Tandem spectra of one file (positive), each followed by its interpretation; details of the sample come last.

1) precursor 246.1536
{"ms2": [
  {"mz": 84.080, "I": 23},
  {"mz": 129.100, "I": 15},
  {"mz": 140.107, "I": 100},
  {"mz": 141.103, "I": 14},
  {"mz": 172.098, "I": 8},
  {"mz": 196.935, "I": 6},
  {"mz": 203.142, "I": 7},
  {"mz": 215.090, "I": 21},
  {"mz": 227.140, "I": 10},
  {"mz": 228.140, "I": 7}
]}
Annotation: Candidate ion formulas, none certain: C12H24NO2S+ (score 0.39, explains 34%). Low-mass fragments fit 140.107 C8H14NO+. RT 1.3 min.

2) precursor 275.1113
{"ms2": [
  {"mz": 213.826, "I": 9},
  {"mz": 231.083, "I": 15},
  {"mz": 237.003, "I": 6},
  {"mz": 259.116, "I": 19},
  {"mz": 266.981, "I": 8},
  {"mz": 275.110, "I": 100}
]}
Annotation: Tentative composition C11H16N4NaO3+. RT 1.4 min.

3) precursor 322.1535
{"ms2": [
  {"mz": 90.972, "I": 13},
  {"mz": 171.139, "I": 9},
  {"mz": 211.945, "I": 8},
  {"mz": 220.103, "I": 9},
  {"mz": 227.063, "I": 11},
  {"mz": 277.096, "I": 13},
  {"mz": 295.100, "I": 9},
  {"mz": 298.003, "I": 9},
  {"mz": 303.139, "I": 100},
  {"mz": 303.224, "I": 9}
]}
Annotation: Tentative composition C19H20N3O2+. A better scan would help confirm this. RT 1.9 min.

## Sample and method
Organism or sample type: Homo sapiens
Acquired on: maXis
Study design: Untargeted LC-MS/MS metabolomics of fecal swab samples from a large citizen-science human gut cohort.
Clinical group: unhealthy (not otherwise specified)
Extract: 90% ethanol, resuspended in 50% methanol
Material: feces
Study: AmericanGut3K dataset
